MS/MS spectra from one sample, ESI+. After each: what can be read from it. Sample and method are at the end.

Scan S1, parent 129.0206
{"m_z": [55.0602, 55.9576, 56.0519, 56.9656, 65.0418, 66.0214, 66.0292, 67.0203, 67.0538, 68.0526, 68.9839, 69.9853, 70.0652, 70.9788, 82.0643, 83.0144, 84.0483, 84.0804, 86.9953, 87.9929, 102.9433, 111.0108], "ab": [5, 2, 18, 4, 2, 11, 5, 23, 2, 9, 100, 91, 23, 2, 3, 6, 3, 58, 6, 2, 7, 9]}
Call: Not annotated. Eluted at 73 s.

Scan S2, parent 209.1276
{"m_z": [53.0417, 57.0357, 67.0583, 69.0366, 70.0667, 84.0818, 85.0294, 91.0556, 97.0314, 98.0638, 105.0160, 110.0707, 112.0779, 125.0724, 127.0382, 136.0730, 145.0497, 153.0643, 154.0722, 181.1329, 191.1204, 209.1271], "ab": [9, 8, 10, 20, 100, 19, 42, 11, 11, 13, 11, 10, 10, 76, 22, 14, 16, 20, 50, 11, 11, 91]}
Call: Losses from the precursor: CO to 181.1329. Small ions: 85.0294 C4H5O2+, 84.0818 C5H10N+. Eluted at 92 s.

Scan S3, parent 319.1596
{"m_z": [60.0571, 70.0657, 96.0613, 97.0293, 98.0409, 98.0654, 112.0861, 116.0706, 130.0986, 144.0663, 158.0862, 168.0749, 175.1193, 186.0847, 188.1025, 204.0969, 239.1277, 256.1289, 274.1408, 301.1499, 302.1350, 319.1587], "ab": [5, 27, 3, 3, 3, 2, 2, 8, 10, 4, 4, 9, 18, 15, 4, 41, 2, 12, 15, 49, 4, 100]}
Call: Losses from the precursor: H2O to 301.1499. Candidate ion formulas, none certain: C12H23N4O6+, score 0.64. Top candidate: [M+H]+ of C12H22N4O6. If C12H23N4O6+: main product ions: 302.1350 C12H20N3O6+, 301.1499 C12H21N4O5+, 274.1408 C11H20N3O5+, 256.1289 C11H18N3O4+, 204.0969 C7H14N3O4+, 188.1025 C7H14N3O3+, 175.1193 C6H15N4O2+, 144.0663 C6H10NO3+, 130.0986 C5H12N3O+, 116.0706 C5H10NO2+, 112.0861 C5H10N3+, 97.0293 C5H5O2+, 70.0657 C4H8N+. Eluted at 75 s.

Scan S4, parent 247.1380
{"m_z": [55.0573, 60.0575, 70.0664, 71.0504, 72.0823, 74.0257, 84.0450, 102.0564, 112.0867, 115.0853, 116.0710, 118.0859, 130.0487, 130.0976, 142.0864, 144.1018, 148.0609, 158.0925, 175.1190, 187.1079, 188.0917, 247.1395], "ab": [39, 10, 90, 9, 100, 6, 21, 8, 9, 12, 21, 10, 12, 14, 12, 8, 23, 14, 48, 10, 62, 52], "ion": ["", "", "C4H8N+", "C4H7O+", "", "", "C4H6NO+", "", "C5H10N3+", "", "C5H10NO2+", "C5H12NO2+", "", "C5H12N3O+", "C7H12NO2+", "C7H14NO2+", "C5H10NO4+", "C6H12N3O2+", "C6H15N4O2+", "C8H15N2O3+", "C8H14NO4+", "C9H19N4O4+ (precursor)"]}
Call: Likely formula C9H18N4O4 ([M+H]+, ion C9H19N4O4+). Class: Carboxylic acids and derivatives. Eluted at 81 s.
Chance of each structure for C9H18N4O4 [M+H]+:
  CC(O)C(=O)NC(CCCNC(=N)N)C(=O)O (in silico), p=0.13
  not listed, p=0.87

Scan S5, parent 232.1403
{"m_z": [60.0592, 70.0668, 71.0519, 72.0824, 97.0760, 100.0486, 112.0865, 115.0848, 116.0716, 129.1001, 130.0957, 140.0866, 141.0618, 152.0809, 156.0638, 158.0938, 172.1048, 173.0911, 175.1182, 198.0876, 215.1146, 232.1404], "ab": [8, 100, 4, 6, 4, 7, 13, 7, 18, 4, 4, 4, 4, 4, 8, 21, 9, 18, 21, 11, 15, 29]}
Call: Composition C8H18N5O3+; not identified further. Eluted at 75 s.

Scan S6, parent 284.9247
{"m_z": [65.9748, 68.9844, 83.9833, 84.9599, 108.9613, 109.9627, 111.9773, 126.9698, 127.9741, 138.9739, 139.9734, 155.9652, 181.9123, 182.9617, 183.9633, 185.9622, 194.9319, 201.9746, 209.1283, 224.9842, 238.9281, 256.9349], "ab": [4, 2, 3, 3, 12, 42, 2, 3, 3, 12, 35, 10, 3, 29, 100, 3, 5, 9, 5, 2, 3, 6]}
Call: Reads as inorganic or metal-containing ion. Eluted at 73 s.

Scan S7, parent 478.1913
{"m_z": [91.0551, 95.0493, 119.0495, 121.0674, 123.0445, 136.0758, 147.0444, 165.0547, 182.0818, 270.0979], "ab": [5, 2, 12, 1, 19, 77, 16, 84, 100, 1], "ion": ["C7H7+", "", "C8H7O+", "", "C7H7O2+", "C8H10NO+", "C9H7O2+", "C9H9O3+", "C9H12NO3+", ""]}
Call: Ion formula probably C20H32NO12+. Eluted at 90 s.

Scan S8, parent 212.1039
{"m_z": [56.0523, 58.0678, 60.0838, 62.9650, 70.0672, 71.0750, 80.9749, 86.0975, 94.0289, 96.0441, 98.9847, 104.1064, 122.0210, 124.0375, 124.9997, 150.0513, 153.0308, 166.0611, 184.0735, 194.0450, 212.1037], "ab": [10, 3, 7, 4, 2, 24, 26, 42, 3, 1, 85, 3, 1, 2, 100, 1, 10, 15, 16, 2, 21], "ion": ["", "", "", "", "", "", "H2O3P+", "C5H12N+", "", "", "H4O4P+", "", "", "", "C2H6O4P+", "", "C4H10O4P+", "", "C5H15NO4P+", "", "C7H19NO4P+ (precursor)"]}
Call: Likely formula C7H19NO4P ([M]+, ion C7H19NO4P+). Class: Organic phosphoric acids and derivatives. Eluted at 78 s.
Chance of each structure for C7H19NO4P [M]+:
  2-[ethoxy(hydroxy)phosphoryl]oxyethyl-trimethylazanium, CCOP(=O)(O)OCC[N+](C)(C)C, p=0.34
  not listed, p=0.66

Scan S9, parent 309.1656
{"m_z": [81.0356, 82.0653, 84.0822, 86.0980, 98.0962, 128.0712, 130.0870, 147.1168, 164.1049, 168.1028, 180.1027, 194.1176, 212.1313, 225.1228, 228.1300, 238.1110, 255.1342, 256.1167, 273.1476, 274.1338, 291.1579, 309.1644], "ab": [9, 10, 94, 7, 7, 47, 23, 9, 14, 10, 10, 13, 17, 100, 12, 18, 7, 18, 43, 10, 21, 13], "ion": ["", "C5H8N+", "", "", "C6H12N+", "C6H10NO2+", "C6H12NO2+ from *CCCCC(N)C(=O)O", "C11H15+", "", "C9H14NO2+", "C10H14NO2+", "C11H16NO2+", "", "C11H17N2O3+", "", "", "C12H19N2O4+", "C12H18NO5+", "", "", "", "C12H25N2O7+ (precursor)"]}
Call: Likely fructosyl-lysine, NC(CCCCNCC(=O)C(O)C(O)C(O)CO)C(=O)O (C12H24N2O7, [M+H]+). Class: Carboxylic acids and derivatives. Eluted at 75 s.
Chance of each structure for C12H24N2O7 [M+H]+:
  fructosyl-lysine, NC(CCCCNCC(=O)C(O)C(O)C(O)CO)C(=O)O, p=0.80
  not listed, p=0.20

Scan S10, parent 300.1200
{"m_z": [56.0520, 57.0360, 58.0681, 60.0839, 71.0760, 72.0829, 80.9751, 86.0982, 98.9851, 104.1074, 110.0713, 111.0729, 117.0543, 125.0007, 163.0132, 166.0629, 182.0939, 183.0953, 184.0739, 223.0375, 282.1129, 300.1203], "ab": [3, 2, 2, 9, 8, 1, 2, 34, 12, 38, 3, 4, 7, 39, 2, 10, 2, 3, 100, 3, 7, 15], "ion": ["", "", "", "", "", "", "", "", "H4O4P+", "C5H14NO+", "", "", "C5H9O3+", "C2H6O4P+", "", "C5H13NO3P+", "", "", "C5H15NO4P+", "", "", "C10H23NO7P+ (precursor)"]}
Call: Probably LPC 2:0, C10H22NO7P, as [M+H]+. Eluted at 82 s.

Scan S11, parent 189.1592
{"m_z": [55.0566, 56.0538, 58.0677, 59.0729, 60.0836, 67.0561, 69.0566, 70.0664, 72.0860, 74.0294, 84.0820, 85.0669, 86.0926, 130.0854, 144.1134, 144.1335, 189.1568], "ab": [2, 12, 4, 1, 9, 8, 4, 12, 2, 1, 100, 4, 4, 15, 3, 3, 6], "ion": ["", "", "", "", "", "", "", "C4H8N+", "", "", "C5H10N+", "", "", "C6H12NO2+", "", "", ""]}
Call: Ion formula probably C9H21N2O2+. This spectrum alone may not be enough to confirm it. Eluted at 75 s.

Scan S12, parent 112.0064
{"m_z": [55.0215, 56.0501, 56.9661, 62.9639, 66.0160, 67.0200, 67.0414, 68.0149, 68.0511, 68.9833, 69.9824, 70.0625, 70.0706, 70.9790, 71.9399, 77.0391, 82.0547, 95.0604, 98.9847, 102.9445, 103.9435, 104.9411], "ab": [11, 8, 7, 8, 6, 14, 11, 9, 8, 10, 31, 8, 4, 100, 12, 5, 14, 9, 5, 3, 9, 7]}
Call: Ion formula probably CH6NO3S+. Much of the strong signal is not assigned to this ion. Eluted at 73 s.

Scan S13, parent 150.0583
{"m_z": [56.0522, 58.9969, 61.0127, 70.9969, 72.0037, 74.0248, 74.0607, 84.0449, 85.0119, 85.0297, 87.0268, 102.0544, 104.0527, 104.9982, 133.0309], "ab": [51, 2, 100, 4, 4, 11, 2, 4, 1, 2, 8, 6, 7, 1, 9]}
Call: Composition C5H12NO2S+; not identified further. Much of the strong signal is not assigned to this ion. Eluted at 84 s.

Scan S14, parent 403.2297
{"m_z": [70.0674, 84.0433, 86.0988, 112.0850, 116.0750, 141.1042, 156.1077, 175.1228, 182.1585, 183.1484, 201.1232, 210.1573, 211.1510, 225.1693, 270.1801, 270.1972, 271.1718, 272.1115, 288.2026, 386.2014, 386.2195, 403.2274], "ab": [11, 3, 7, 6, 4, 5, 5, 14, 3, 4, 11, 3, 3, 12, 3, 4, 5, 4, 33, 8, 6, 100], "ion": ["", "", "", "", "", "", "", "C11H15N2+", "", "", "C9H17N2O3+", "C6H20N5O3+", "", "", "", "", "C7H23N6O5+", "", "C12H26N5O3+", "C16H28N5O6+", "", "C16H31N6O6+ (precursor)"]}
Call: Likely formula C16H30N6O6 ([M+H]+, ion C16H31N6O6+). Eluted at 94 s.
Chance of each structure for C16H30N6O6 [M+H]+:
  Asp-Ile-Arg, CCC(C)C(NC(=O)C(N)CC(=O)O)C(=O)NC(CCCN=C(N)N)C(=O)O, p=0.29
  aspartylleucylarginine, CC(C)CC(NC(=O)C(N)CC(=O)O)C(=O)NC(CCCN=C(N)N)C(=O)O, p=0.15
  leucylaspartylarginine, CC(C)CC(N)C(=O)NC(CC(=O)O)C(=O)NC(CCCN=C(N)N)C(=O)O, p=0.03
  not listed, p=0.53

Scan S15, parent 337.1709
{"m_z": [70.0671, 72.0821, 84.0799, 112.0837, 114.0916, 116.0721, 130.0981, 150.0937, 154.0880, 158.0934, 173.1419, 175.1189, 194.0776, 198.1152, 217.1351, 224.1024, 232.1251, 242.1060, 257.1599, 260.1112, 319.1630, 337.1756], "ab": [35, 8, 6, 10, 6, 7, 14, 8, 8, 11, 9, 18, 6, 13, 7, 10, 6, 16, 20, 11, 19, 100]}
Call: Losses from the precursor: C6H10O5 to 175.1189. Small ions: 84.0799 C5H10N+, 72.0821 C4H10N+. Eluted at 75 s.

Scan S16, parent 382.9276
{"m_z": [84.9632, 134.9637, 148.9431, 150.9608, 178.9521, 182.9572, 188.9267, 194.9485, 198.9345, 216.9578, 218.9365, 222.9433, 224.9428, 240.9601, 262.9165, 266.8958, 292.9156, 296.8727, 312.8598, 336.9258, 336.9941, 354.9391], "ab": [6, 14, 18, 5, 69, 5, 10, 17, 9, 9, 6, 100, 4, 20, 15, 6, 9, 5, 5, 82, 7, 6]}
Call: Reads as inorganic or metal-containing ion. Eluted at 73 s.

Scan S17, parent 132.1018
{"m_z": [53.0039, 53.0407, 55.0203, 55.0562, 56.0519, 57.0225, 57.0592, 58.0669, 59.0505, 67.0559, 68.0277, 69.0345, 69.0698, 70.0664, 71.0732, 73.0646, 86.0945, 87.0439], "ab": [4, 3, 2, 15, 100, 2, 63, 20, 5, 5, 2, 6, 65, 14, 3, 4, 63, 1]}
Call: Ion formula probably C6H14NO2+. May be an in-source fragment. Much of the strong signal is not assigned to this ion. Eluted at 90 s.

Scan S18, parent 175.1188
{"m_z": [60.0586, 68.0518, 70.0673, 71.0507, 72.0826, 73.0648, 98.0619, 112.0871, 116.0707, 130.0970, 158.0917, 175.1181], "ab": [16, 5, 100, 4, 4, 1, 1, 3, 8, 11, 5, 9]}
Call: Composition C6H15N4O2+; not identified further. May be an in-source fragment. Much of the strong signal is not assigned to this ion. Eluted at 74 s.

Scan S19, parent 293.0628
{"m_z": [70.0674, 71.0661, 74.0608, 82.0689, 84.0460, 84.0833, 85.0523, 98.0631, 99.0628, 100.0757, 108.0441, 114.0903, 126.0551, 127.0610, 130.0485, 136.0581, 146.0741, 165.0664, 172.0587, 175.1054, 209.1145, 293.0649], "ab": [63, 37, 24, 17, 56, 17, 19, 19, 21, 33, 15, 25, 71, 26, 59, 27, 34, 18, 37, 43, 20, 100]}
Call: Small ions: 74.0608 C3H8NO+. Eluted at 79 s.

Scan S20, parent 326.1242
{"m_z": [55.0573, 72.0830, 91.0559, 95.0492, 107.0502, 118.0869, 119.0495, 121.0657, 123.0444, 136.0754, 146.0597, 147.0446, 148.0752, 160.0762, 161.0675, 165.0539, 182.0817, 214.0873, 262.1052, 280.1170, 308.1124, 326.1228], "ab": [13, 100, 11, 10, 14, 67, 21, 9, 30, 36, 13, 17, 41, 7, 7, 33, 13, 9, 16, 66, 53, 31], "ion": ["", "", "", "C6H7O+", "C7H7O+", "C5H12NO2+", "C8H7O+", "C8H9O+", "C7H7O2+", "C8H10NO+", "C9H8NO+", "C9H7O2+", "C9H10NO+", "C10H10NO+", "", "C9H9O3+", "C9H12NO3+", "C13H12NO2+", "", "C14H18NO5+", "C15H18NO6+", "C15H20NO7+ (precursor)"]}
Call: Likely formula C15H19NO7 ([M+H]+, ion C15H20NO7+). Class: Carboxylic acids and derivatives. Eluted at 84 s.
Chance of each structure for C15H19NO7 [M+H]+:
  O=C(O)CCCC(NC(Cc1ccc(O)cc1)C(=O)O)C(=O)O, p=0.30
  not listed, p=0.70

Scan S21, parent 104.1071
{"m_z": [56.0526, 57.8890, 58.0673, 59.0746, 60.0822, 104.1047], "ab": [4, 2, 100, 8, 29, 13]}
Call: Ion formula probably C5H14NO+. A better scan would help confirm this. Much of the strong signal is not assigned to this ion. Eluted at 76 s.

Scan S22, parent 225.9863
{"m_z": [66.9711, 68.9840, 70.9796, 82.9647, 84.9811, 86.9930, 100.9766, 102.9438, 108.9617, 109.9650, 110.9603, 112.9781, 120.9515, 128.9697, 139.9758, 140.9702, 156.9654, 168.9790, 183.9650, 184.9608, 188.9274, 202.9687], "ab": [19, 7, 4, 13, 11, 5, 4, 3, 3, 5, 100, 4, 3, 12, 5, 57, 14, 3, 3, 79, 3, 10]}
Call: Reads as inorganic or metal-containing ion. Eluted at 73 s.

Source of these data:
Source given for the study: vinegar
Instrument: Agilent 5977B,  TripleTOF5600
Material: commercial vinegar
Data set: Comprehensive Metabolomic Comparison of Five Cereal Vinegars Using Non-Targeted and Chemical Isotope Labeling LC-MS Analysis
